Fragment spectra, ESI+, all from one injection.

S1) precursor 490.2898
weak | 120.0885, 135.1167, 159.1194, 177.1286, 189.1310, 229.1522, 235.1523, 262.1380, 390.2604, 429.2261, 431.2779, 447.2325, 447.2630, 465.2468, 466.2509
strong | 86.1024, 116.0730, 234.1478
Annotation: Low-mass fragments fit 135.1167 C10H15+. Eluted at 5.0 min.

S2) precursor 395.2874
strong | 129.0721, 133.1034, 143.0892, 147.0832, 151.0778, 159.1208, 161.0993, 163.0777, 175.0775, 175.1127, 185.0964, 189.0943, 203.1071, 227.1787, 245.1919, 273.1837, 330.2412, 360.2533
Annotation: Neutral losses: H2O + NH3 to 360.2533. Eluted at 5.0 min.

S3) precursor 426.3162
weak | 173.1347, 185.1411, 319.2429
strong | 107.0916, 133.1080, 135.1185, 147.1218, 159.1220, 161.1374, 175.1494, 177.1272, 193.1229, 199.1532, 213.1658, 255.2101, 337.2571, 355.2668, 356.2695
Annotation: Tentative composition C24H44NO5+. Much of the strong signal is not assigned to this ion. Eluted at 5.0 min.

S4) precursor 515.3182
weak | 86.1051, 109.1090, 112.1176, 142.9450, 145.1064, 147.1033, 175.1140, 229.1542 [C11H21N2O3+], 231.1846, 260.1822, 288.1783, 355.2531, 431.2668, 512.2587, 513.3073
strong | 146.0993, 259.1798 [C16H23N2O+], 287.1744 [C17H23N2O2+]
Annotation: Likely formula C28H42N4O5 ([M+H]+, ion C28H43N4O5+). Class: Carboxylic acids and derivatives. Eluted at 5.1 min.

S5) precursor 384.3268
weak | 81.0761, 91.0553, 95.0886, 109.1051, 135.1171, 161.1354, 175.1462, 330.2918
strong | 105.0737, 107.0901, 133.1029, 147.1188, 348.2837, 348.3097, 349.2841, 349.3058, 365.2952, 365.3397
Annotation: Neutral losses: 2 H2O to 348.3097. Low-mass fragments fit 135.1171 C10H15+, 91.0553 C7H7+. Eluted at 5.1 min.

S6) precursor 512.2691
weak | 107.0898, 120.0823, 159.1142, 220.1438, 234.1543, 256.1292, 259.1786 [C14H24N2NaO+], 283.1396, 355.2654 [C24H35O2+], 369.2137 [C20H30N2NaO3+], 370.2155, 416.2218, 447.2420, 465.2525, 468.2717
strong | 302.1370, 415.2179 [C21H32N2NaO5+ loss of C5H7NO], 512.2744 [precursor]
Annotation: Tentative composition C26H39N3NaO6+. This scan alone may not settle the call. Eluted at 5.1 min.

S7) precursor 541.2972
weak | 116.0714 [C5H10NO2+], 120.0838, 122.0649, 139.0942, 140.1096, 207.1507 [C12H19N2O+], 233.1633, 235.1443 [C13H19N2O2+], 252.1792, 263.1412 [C14H19N2O3+], 264.1456, 280.1706 [C19H22NO+], 382.2192 [C27H28NO+], 426.2366 [C24H32N3O4+], 447.2469 [C24H35N2O6+ loss of C5H6N2]
strong | 138.0944, 251.1754 [C14H23N2O2+], 279.1714 [C15H23N2O3+]
Annotation: Likely formula C29H40N4O6 ([M+H]+, ion C29H41N4O6+). Eluted at 5.1 min.

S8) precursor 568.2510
weak | 149.0988 [C7H17OS+], 177.0547 [C10H9O3+], 181.0989, 195.0913, 215.1420, 225.1585, 249.1836, 255.0864 [C12H15O6+], 345.2051, 422.6698, 431.2303, 531.2547, 565.3586, 566.3514
strong | 159.1210 [C9H19S+], 355.2621, 429.2219 [C21H35NO6S+•], 430.2251
Annotation: Likely formula C26H43NO9S ([M+Na]+, ion C26H43NNaO9S+). Another ion of the same compound would help confirm this. Eluted at 5.2 min.

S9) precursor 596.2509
weak | 229.1588 [C16H21O+], 317.2234, 338.2580, 353.2421, 355.2623 [C24H35O2+], 480.2824
strong | 126.0270, 180.1080, 208.0652 [C7H14NO4S+], 209.1338 [C16H17+], 227.1396, 319.2406 [C24H31+], 335.2346, 337.2558, 460.2542, 462.2650, 463.2634, 478.2529
Annotation: Tentative composition C26H46NO10S2+. Eluted at 5.2 min.
Ranked candidates for C26H45NO10S2 [M+H]+: 3-Sulfocholyltaurine, CC(CCC(=O)NCCS(=O)(=O)O)C1CCC2C3C(O)CC4CC(OS(=O)(=O)O)CCC4(C)C3CC(O)C12C (0.47); none of these (0.53)

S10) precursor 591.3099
weak | 177.0565, 180.1052, 199.1471, 201.0410 [C8H9O6+], 208.0629, 257.1643, 303.1717, 335.2321, 344.1727, 431.2741 [C24H40NaO5+], 460.2424, 465.2537, 478.2627
strong | 183.0273 [C6H8NaO5+], 345.1463, 413.2647 [C24H38NaO4+], 414.2649 [C22H38O7+•], 591.3097 [precursor]
Annotation: Tentative composition C30H48NaO10+. Eluted at 5.2 min.

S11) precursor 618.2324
strong | 148.0038, 173.1307, 177.0524 [C8H10NaO3+], 180.1012 [C10H14NO2+], 393.2368, 395.2575, 477.9912, 484.2486, 485.2526 [C23H42NaO7S+], 502.2623, 503.2645, 520.2776, 521.2725 [C26H42NaO9+ loss of H3NOS2], 536.2621, 537.2659 [C26H42NaO10+ loss of H3NS2], 538.2729 [C24H44NO10S+ loss of C2HNaS], 540.0056, 558.0178
Annotation: Tentative composition C26H45NNaO10S2+. Eluted at 5.3 min.

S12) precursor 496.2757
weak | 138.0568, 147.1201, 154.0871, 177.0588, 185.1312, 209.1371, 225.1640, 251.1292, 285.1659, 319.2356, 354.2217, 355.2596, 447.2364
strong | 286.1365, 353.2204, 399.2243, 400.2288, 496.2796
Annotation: Neutral losses: C2H8NO4P to 355.2596. Low-mass fragments fit 154.0871 C8H12NO2+. Eluted at 5.3 min.

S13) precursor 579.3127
weak | 116.0740, 245.1671 [C15H21N2O+], 246.1662, 290.1891, 317.1817 [C13H25N4O5+], 318.1900, 351.1698 [C21H23N2O3+], 464.2386, 465.2318 [C29H29N4O2+], 465.2621, 576.3719, 577.2796
strong | 169.1359, 176.1089, 263.1375, 289.1899 [C17H25N2O2+], 577.3317, 577.3621
Annotation: Likely formula C32H42N4O6 ([M+H]+, ion C32H43N4O6+). This scan alone may not settle the call. Eluted at 5.4 min.

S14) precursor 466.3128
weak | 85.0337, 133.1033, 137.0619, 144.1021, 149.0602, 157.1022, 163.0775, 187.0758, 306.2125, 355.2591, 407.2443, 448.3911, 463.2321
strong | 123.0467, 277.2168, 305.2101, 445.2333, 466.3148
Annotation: Tentative composition C26H44NO6+. Much of the strong signal is not assigned to this ion. Eluted at 5.4 min.

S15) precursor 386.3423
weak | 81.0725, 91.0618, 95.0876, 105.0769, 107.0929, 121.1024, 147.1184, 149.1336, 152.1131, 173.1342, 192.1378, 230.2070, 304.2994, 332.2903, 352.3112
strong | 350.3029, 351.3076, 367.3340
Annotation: Low-mass fragments fit 149.1336 C11H17+, 121.1024 C9H13+. Tentative formulas, best first: C23H48NOS+ (score 0.09, explains 43%). Eluted at 5.4 min.

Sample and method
Organism: Mus musculus
Instrument: maXis 4G
Study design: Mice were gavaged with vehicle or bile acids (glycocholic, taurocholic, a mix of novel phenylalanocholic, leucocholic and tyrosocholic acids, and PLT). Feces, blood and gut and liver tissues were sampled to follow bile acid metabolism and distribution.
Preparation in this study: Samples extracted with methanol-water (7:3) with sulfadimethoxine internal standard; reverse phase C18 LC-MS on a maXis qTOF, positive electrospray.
Sample: treatment: taurocholic acid gavage; extract: methanol-water (7:3); time: time point 3; material: feces
Project: Bile acids gavage experiment
